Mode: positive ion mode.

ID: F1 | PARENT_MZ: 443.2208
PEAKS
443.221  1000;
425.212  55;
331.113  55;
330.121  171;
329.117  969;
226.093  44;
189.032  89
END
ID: Ranked ion formulas (unconfirmed): C21H35N2O6S+ (score 0.18, explains 94%). Retention 3.5 min.

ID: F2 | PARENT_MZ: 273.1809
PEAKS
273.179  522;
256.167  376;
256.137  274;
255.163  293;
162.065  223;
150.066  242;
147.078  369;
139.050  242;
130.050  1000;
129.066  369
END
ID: Ion formula probably C13H25N2O4+. A better scan would help confirm this. Retention 3.5 min.

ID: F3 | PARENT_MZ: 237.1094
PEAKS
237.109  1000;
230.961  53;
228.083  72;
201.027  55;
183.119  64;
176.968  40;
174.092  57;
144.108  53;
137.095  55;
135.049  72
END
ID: Ion formula probably C11H18NaO4+. Another ion of the same compound would help confirm this. Retention 3.5 min.

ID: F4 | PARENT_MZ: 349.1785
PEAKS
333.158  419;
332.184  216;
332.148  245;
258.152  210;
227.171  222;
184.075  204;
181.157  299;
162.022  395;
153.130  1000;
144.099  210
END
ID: Ion formula probably C15H29N2O5S+. A better scan would help confirm this. Retention 3.6 min.

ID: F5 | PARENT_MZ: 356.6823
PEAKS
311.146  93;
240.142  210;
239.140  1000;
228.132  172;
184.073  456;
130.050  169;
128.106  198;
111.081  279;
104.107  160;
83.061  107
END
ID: Low-mass fragments fit 104.107 C5H14NO+, 83.061 C4H7N2+. Retention 3.6 min.

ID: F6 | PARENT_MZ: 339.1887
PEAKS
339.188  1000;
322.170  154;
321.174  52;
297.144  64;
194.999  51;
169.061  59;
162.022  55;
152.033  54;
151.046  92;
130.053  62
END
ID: Mass differences fit C3H6 to 297.144. Ion formula probably C15H28N2NaO5+. Another ion of the same compound would help confirm this. Retention 3.6 min.

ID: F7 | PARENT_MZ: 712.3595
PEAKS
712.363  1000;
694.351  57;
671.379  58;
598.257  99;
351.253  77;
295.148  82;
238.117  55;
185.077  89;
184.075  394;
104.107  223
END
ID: Mass differences fit H2O to 694.351. Low-mass fragments fit 104.107 C5H14NO+. Ranked ion formulas (unconfirmed): C41H50N3O8+ (score 0.14, explains 88%). Retention 3.6 min.

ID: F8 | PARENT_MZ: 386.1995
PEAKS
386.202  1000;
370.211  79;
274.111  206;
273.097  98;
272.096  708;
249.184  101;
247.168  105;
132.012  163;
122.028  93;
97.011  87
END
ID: Ranked ion formulas (unconfirmed): C19H32NO5S+ (score 0.60, explains 88%). The first would be C19H31NO5S as [M+H]+. Retention 3.6 min.

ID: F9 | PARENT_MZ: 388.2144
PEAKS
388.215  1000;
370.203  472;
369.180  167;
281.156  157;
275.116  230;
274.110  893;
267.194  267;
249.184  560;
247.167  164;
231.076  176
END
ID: Mass differences fit H2O to 370.203. Ranked ion formulas (unconfirmed): C19H34NO5S+ (score 0.77, explains 79%). The first would be C19H33NO5S as [M+H]+. Retention 3.7 min.

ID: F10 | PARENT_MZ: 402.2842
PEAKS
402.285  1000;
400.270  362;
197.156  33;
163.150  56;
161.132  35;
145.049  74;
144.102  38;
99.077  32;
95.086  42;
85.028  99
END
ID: Ranked ion formulas (unconfirmed): C21H40NO6+ (score 0.54, explains 66%). Retention 3.7 min.

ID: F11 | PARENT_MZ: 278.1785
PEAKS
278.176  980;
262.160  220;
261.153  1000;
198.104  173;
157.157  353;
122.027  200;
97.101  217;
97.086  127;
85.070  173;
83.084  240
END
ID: Mass differences fit NH3 to 261.153. C13H28NO3S+; most likely C13H27NO3S as [M+H]+. No structure assigned. A better scan would help confirm this. Retention 3.7 min.
Candidates for C13H27NO3S [M+H]+, with the chance of each: 2-amino-3-(10-hydroxydecylsulfanyl)propanoic acid, NC(CSCCCCCCCCCCO)C(=O)O (0.37) | CCCCCCCC(CCO)SCC(N)C(=O)O (in silico) (0.03) | none of these (0.60)

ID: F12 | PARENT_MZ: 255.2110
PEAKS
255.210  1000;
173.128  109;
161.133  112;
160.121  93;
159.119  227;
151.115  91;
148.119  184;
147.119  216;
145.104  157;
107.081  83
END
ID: Ion formula probably C19H27+. Another ion of the same compound would help confirm this. Retention 3.7 min.

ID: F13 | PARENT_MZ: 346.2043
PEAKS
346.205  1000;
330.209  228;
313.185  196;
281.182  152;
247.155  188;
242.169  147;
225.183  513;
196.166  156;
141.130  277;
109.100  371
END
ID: Unknown. Retention 3.7 min.

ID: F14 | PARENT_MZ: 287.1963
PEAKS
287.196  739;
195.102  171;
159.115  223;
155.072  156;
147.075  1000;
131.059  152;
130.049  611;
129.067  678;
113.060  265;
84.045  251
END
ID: C14H27N2O4+; most likely C14H26N2O4 as [M+H]+. No structure assigned. Class: Carboxylic acids and derivatives. Retention 3.7 min.

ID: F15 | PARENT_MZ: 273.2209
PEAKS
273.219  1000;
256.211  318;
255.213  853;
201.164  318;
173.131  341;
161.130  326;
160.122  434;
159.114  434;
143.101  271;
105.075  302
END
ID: Mass differences fit H2O to 255.213. The ion is C19H29O+. Much of the strong signal is not assigned to this ion. Retention 3.7 min.

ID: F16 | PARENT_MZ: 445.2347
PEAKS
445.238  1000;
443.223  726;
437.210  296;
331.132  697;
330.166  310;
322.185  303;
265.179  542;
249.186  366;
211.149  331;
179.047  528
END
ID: C21H37N2O6S+; most likely C21H36N2O6S as [M+H]+. No structure assigned. A better scan would help confirm this. Retention 3.8 min.

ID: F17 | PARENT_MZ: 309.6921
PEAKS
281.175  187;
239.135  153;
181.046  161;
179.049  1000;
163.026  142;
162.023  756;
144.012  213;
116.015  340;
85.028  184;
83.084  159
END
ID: Low-mass fragments fit 83.084 C6H11+. Retention 3.8 min.

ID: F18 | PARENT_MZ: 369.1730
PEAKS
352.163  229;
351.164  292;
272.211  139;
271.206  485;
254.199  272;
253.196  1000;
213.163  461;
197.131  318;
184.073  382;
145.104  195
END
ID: Mass differences fit H2O to 351.164. Retention 3.8 min.

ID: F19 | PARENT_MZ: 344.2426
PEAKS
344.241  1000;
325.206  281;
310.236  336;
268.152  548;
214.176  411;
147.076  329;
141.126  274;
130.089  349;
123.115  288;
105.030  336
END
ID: Ion formula probably C18H34NO5+. A better scan would help confirm this. Retention 3.8 min.

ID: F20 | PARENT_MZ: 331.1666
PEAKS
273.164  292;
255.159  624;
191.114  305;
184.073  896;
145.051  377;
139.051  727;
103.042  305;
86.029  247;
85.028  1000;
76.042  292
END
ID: Unassigned. Retention 3.8 min.

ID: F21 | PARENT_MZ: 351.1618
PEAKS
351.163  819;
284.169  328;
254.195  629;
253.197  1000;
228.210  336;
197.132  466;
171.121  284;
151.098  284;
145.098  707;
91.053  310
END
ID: Ion formula probably C19H27O4S+. Much of the strong signal is not assigned to this ion. Retention 3.9 min.

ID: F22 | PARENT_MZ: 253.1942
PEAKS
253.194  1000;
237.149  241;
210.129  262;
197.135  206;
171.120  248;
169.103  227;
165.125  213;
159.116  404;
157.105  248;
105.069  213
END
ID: Ion formula probably C19H25+. Possibly formed in the source. Much of the strong signal is not assigned to this ion. Retention 3.9 min.

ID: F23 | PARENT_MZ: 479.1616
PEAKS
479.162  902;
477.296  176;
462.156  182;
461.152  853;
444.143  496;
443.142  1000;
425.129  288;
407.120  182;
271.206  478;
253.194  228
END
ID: Mass differences fit H2O to 461.152, 2 H2O to 443.142, 3 H2O to 425.129. Ranked ion formulas (unconfirmed): C24H28N2NaO5S+ (score 0.20, explains 89%). Retention 3.9 min.

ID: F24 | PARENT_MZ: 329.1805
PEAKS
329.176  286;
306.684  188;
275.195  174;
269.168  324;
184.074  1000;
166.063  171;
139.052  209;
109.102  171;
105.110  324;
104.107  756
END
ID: Low-mass fragments fit 109.102 C8H13+, 104.107 C5H14NO+. Retention 3.9 min.

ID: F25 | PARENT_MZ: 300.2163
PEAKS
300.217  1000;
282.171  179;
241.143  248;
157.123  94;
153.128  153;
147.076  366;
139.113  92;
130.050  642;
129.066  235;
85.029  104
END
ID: Mass differences fit C3H9N to 241.143. Ion formula probably C16H30NO4+. A better scan would help confirm this. Retention 3.9 min.

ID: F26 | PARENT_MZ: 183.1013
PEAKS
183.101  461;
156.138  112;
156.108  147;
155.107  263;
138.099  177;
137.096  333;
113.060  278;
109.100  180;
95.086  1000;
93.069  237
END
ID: Mass differences fit CO to 155.107, CH2O2 to 137.096, C2H2O3 to 109.100. C10H15O3+; most likely C10H14O3 as [M+H]+. No structure assigned. Retention 3.9 min.
Candidates for C10H14O3 [M+H]+, with the chance of each: 1,3-dimethyl-2,5-dioxatricyclo[4.3.1.03,7]decan-4-one, CC12CCC3C(C1)OC(=O)C3(C)O2 (0.38) | 3-oxaspiro[5.5]undecane-2,4-dione, O=C1CC2(CCCCC2)CC(=O)O1 (0.05) | none of these (0.57)

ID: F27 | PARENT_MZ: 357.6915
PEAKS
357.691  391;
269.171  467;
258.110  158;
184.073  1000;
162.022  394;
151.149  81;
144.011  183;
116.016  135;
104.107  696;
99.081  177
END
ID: Low-mass fragments fit 151.149 C11H19+, 104.107 C5H14NO+. Retention 3.9 min.

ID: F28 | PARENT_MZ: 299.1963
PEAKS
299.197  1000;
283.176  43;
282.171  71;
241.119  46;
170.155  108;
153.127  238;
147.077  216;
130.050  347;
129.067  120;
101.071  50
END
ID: Mass differences fit NH3 to 282.171, C5H7NO3 to 170.155. C15H27N2O4+; most likely C15H26N2O4 as [M+H]+. No structure assigned. Class: Carboxylic acids and derivatives. Retention 3.9 min.

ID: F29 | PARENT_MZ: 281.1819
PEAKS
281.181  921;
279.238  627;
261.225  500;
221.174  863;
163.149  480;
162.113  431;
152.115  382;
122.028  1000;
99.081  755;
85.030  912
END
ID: Low-mass fragments fit 163.149 C12H19+. Retention 3.9 min.

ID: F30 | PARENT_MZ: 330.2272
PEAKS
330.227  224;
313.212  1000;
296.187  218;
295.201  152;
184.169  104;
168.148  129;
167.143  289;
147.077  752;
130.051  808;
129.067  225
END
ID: Mass differences fit C6H10O4 to 184.169. C17H32NO5+; most likely C17H31NO5 as [M+H]+. No structure assigned. Much of the strong signal is not assigned to this ion. Retention 4.0 min.

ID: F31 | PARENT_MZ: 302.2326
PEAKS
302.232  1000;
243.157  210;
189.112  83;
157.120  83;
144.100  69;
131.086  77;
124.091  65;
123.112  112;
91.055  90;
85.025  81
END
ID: Ion formula probably C16H32NO4+. Another ion of the same compound would help confirm this. Retention 4.0 min.

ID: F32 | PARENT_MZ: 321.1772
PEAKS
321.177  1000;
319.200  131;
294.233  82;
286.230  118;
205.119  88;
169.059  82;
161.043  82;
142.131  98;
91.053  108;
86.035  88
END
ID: C15H26N2NaO4+; most likely C15H26N2O4 as [M+Na]+. No structure assigned. Another ion of the same compound would help confirm this. Retention 4.0 min.

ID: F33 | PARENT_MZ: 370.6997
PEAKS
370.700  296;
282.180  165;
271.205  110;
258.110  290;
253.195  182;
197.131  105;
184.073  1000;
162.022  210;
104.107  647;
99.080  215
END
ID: Low-mass fragments fit 104.107 C5H14NO+. Retention 4.0 min.

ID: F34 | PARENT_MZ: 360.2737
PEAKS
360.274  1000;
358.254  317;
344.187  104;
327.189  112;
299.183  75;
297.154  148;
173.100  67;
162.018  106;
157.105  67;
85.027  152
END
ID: Not annotated. Retention 4.0 min.

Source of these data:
Source: Homo sapiens
Acquired on: maXis
Clinical group: healthy
Method: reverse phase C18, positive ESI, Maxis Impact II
Material: skin swab, armpit
Time: Week 7
Study: Lululemon clothes study
Tags: clothes, beauty
Accession: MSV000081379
